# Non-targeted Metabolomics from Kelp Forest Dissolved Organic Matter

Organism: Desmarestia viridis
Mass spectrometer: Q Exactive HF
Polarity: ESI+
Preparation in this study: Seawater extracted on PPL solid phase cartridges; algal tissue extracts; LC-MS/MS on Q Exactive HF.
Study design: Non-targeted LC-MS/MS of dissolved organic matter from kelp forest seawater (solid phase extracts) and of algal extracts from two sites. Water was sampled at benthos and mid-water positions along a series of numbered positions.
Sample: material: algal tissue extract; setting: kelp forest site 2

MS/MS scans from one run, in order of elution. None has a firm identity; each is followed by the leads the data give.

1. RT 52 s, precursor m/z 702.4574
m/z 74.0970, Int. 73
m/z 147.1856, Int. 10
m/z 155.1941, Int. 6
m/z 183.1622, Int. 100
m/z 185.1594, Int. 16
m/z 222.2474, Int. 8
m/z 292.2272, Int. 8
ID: Low-mass fragments fit 74.0970 C4H12N+. Tentative formulas, best first: C40H64NO9+, score 0.26.

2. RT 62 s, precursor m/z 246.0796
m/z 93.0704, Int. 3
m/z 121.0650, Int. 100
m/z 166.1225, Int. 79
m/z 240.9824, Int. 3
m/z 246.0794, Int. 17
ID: Likely formula C10H15NO4S ([M+H]+, ion C10H16NO4S+). (p = 0.80).
Annotated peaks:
246.0794: precursor
166.1225: C10H16NO+ (loss of SO3)
121.0650: C8H9O+

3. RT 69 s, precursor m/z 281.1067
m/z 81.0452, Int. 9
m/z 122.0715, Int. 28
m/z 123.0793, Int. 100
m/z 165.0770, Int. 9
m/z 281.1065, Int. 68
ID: Tentatively Cc1ncc(Cn2c(C)c(CCO)sc2=O)c(N)n1 (C12H16N4O2S, [M+H]+). (p = 0.66).
Ranked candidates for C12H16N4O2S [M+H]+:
Cc1ncc(Cn2c(C)c(CCO)sc2=O)c(N)n1, p=0.66
none of these, p=0.34
Annotated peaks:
281.1065: precursor
165.0770: C7H9N4O+
123.0793: C6H9N3+•
122.0715: C6H8N3+
81.0452: C4H5N2+

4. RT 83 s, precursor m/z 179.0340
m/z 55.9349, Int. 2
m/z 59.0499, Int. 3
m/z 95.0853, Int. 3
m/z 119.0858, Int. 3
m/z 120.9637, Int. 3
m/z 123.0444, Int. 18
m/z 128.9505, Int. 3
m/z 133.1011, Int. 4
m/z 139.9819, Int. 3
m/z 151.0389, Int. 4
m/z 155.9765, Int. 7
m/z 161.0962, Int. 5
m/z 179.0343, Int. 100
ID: Likely formula C9H6O4 ([M+H]+, ion C9H7O4+).

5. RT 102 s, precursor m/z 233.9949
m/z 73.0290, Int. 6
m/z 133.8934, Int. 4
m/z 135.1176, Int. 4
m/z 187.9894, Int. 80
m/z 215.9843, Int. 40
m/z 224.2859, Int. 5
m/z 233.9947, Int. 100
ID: Mass differences fit H2O to 215.9843, CH2O2 to 187.9894.

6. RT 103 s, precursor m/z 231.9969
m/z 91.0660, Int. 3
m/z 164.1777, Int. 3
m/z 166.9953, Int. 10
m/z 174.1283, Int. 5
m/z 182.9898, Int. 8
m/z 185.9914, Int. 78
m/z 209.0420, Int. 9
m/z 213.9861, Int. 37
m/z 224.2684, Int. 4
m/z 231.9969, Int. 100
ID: Mass differences fit H2O to 213.9861, CH2O2 to 185.9914. Tentative formulas, best first: C8H11BrNO2+, score 0.80. If right, neutral C8H10BrNO2, [M+H]+. Under C8H11BrNO2+: main product ions: 213.9861 C8H9BrNO+, 185.9914 C7H9BrN+.

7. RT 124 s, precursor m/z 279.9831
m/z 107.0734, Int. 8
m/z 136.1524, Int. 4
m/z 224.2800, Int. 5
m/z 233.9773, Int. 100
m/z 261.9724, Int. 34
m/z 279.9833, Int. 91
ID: Mass differences fit H2O to 261.9724, CH2O2 to 233.9773.

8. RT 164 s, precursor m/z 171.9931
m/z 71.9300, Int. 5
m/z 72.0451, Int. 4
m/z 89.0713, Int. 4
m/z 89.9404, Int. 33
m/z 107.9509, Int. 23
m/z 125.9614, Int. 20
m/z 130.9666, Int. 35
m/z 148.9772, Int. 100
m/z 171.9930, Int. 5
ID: Likely inorganic or metal-containing ion. (p = 0.80)

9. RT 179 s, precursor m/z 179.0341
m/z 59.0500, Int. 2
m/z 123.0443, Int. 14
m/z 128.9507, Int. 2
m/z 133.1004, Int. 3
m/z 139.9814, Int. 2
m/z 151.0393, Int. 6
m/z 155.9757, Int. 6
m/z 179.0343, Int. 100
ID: Likely formula C9H6O4 ([M+H]+, ion C9H7O4+). (p = 0.72).
Annotated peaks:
179.0343: precursor
151.0393: C8H7O3+ (loss of CO)
123.0443: C7H7O2+ (loss of C2O2)

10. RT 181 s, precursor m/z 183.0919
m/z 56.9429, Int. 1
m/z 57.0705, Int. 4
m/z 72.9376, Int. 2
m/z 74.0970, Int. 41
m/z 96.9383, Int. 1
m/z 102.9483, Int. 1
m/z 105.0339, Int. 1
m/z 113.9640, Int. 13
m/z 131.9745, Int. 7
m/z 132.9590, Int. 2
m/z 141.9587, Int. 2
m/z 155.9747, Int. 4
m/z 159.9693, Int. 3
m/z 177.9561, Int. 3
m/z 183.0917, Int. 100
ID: Best ion formula, uncertain: C12H11N2+. This spectrum alone may not be enough to confirm it.

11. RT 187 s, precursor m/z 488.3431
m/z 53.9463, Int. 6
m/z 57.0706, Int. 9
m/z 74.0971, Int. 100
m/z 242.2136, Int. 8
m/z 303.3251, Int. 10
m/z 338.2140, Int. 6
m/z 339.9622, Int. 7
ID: Low-mass fragments fit 74.0971 C4H12N+, 57.0706 C4H9+.

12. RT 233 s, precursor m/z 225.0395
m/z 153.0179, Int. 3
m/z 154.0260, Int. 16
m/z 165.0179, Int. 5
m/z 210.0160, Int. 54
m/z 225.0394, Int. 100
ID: Best ion formula, uncertain: C10H9O6+. (p = 0.58).
Annotated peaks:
225.0394: precursor
210.0160: C9H6O6+•
165.0179: C8H5O4+ (loss of C2H4O2)
154.0260: C7H6O4+•
153.0179: C7H5O4+ (loss of C3H4O2)

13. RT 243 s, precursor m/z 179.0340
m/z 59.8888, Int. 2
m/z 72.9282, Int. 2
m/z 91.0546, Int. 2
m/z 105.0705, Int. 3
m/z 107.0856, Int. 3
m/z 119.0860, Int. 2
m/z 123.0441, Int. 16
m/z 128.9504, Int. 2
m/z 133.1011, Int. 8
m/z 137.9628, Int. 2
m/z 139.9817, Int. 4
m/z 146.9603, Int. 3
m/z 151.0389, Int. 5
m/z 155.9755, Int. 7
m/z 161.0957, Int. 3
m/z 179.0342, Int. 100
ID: The ion is C9H7O4+.

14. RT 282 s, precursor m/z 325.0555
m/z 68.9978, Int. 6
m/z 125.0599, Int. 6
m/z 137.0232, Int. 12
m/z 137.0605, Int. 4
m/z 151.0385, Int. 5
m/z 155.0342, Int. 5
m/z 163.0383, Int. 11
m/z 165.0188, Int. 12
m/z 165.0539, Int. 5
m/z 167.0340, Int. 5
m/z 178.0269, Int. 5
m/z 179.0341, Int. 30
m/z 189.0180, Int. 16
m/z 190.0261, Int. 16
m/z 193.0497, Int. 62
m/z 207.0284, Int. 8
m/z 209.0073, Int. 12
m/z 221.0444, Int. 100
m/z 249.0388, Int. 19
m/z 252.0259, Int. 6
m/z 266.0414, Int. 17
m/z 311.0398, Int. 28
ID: Likely formula C14H12O9 ([M+H]+, ion C14H13O9+). (p = 0.88).
Annotated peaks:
221.0444: C11H9O5+
193.0497: C10H9O4+
190.0261: C10H6O4+•
179.0341: C9H7O4+
167.0340: C8H7O4+
165.0188: C8H5O4+
155.0342: C7H7O4+
151.0385: C8H7O3+
137.0605: C8H9O2+
137.0232: C7H5O3+
125.0599: C7H9O2+
68.9978: C3HO2+

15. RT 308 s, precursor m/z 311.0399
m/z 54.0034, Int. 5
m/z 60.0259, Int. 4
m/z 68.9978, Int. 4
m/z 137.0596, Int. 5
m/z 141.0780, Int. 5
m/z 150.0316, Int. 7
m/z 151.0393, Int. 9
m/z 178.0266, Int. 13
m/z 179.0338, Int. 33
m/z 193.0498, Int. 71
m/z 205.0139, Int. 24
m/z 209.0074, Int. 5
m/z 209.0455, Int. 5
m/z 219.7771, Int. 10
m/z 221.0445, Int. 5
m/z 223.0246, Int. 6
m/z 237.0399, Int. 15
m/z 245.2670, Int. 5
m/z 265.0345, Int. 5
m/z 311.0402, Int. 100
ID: Likely formula C13H10O9 ([M+H]+, ion C13H11O9+). (p = 0.90).
Annotated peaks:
311.0402: precursor
265.0345: C12H9O7+ (loss of CH2O2)
237.0399: C11H9O6+ (loss of C2H2O3)
223.0246: C10H7O6+ (loss of C3H4O3)
221.0445: C11H9O5+ (loss of C2H2O4)
209.0455: C10H9O5+
193.0498: C10H9O4+
179.0338: C9H7O4+
178.0266: C9H6O4+•
151.0393: C8H7O3+
150.0316: C8H6O3+•
68.9978: C3HO2+

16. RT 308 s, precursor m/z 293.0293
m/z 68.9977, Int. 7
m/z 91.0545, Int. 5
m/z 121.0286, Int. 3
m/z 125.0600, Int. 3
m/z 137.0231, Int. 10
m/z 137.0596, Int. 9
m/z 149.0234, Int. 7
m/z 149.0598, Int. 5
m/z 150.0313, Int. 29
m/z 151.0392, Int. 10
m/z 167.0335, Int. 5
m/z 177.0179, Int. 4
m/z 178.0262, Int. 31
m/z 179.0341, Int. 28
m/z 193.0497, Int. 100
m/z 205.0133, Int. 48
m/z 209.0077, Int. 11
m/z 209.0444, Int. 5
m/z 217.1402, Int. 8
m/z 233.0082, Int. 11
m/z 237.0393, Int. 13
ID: Best ion formula, uncertain: C13H9O8+. (p = 0.71).
Annotated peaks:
237.0393: C11H9O6+ (loss of C2O2)
209.0444: C10H9O5+ (loss of C3O3)
193.0497: C10H9O4+ (loss of C3O4)
179.0341: C9H7O4+
178.0262: C9H6O4+•
177.0179: C9H5O4+
150.0313: C8H6O3+•
149.0234: C8H5O3+
137.0231: C7H5O3+
68.9977: C3HO2+

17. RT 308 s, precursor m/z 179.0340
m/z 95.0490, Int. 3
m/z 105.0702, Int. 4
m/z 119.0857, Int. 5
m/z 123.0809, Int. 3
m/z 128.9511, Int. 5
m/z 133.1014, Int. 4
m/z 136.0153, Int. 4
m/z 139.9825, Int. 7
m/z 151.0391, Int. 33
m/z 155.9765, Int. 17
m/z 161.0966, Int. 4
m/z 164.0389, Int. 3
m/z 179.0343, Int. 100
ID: Best ion formula, uncertain: C9H7O4+.

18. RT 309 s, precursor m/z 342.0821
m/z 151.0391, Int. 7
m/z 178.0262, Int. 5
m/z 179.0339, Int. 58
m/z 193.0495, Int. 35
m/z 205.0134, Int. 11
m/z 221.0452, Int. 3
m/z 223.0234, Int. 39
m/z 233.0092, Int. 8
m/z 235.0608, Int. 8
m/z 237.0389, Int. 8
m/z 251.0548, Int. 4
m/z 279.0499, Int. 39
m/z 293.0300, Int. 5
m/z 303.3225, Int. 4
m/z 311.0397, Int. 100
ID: Likely formula C14H12O9 ([M+NH4]+, ion C14H16NO9+).

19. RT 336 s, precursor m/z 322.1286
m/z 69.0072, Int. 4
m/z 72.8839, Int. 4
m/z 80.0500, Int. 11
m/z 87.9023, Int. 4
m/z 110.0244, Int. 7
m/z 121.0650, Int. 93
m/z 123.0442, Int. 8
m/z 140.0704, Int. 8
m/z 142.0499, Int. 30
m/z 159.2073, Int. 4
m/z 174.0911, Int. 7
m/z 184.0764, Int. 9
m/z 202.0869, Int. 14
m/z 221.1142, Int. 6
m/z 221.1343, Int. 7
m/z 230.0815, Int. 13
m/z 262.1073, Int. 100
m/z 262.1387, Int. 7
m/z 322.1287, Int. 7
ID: The ion is C16H20NO6+. (p = 0.98).
Annotated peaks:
322.1287: precursor
230.0815: C13H12NO3+ (loss of C3H8O3)
202.0869: C12H12NO2+
184.0764: C12H10NO+
174.0911: C11H12NO+
142.0499: C6H8NO3+
140.0704: C7H10NO2+
123.0442: C7H7O2+
121.0650: C8H9O+
110.0244: C5H4NO2+
80.0500: C5H6N+

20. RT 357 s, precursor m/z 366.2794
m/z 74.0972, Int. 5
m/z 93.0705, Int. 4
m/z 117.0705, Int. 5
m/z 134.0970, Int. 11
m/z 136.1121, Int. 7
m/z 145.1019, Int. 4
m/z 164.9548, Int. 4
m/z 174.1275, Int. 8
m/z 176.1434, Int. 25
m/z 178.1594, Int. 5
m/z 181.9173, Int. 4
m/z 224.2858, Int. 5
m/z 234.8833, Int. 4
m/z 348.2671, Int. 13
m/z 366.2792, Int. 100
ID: Best ion formula, uncertain: C25H36NO+. (p = 0.74).
Ranked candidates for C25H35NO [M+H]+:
CC(C)c1cc(O)c(C=Nc2c(C(C)C)cccc2C(C)C)c(C(C)C)c1, p=0.09
CC1=C2CCC(C)CN2C2CC3C4CCC5=CC(=O)CCC5C4CCC3C12, p=0.05
none of these, p=0.86
Annotated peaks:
366.2792: precursor
178.1594: C12H20N+
176.1434: C12H18N+
174.1275: C12H16N+
145.1019: C11H13+
136.1121: C9H14N+
134.0970: C9H12N+
117.0705: C9H9+
93.0705: C7H9+
74.0972: C4H12N+

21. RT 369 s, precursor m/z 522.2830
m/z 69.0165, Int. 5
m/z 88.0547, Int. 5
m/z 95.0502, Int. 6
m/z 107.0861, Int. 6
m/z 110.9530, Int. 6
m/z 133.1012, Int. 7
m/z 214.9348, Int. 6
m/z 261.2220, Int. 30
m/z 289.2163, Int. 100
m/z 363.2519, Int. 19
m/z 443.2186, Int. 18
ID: Low-mass fragments fit 133.1012 C10H13+, 107.0861 C8H11+.

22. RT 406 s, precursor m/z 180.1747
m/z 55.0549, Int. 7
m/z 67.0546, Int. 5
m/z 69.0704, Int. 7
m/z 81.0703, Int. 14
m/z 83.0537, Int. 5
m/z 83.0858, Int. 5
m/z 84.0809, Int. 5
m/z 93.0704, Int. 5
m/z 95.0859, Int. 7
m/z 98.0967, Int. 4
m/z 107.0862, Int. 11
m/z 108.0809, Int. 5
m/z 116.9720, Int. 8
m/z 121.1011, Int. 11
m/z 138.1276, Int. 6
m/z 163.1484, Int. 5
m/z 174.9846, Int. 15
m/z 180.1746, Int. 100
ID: The ion is C12H22N+. May be an in-source fragment. (p = 1.00).
Annotated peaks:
180.1746: precursor
163.1484: C12H19+ (loss of NH3)
138.1276: C9H16N+ (loss of C3H6)
121.1011: C9H13+ (loss of C3H9N)
108.0809: C7H10N+ (loss of C5H12)
107.0862: C8H11+ (loss of C4H11N)
98.0967: C6H12N+ (loss of C6H10)
95.0859: C7H11+ (loss of C5H11N)
93.0704: C7H9+ (loss of C5H13N)
84.0809: C5H10N+ (loss of C7H12)
83.0858: C6H11+ (loss of C6H11N)
81.0703: C6H9+ (loss of C6H13N)
69.0704: C5H9+
67.0546: C5H7+
55.0549: C4H7+
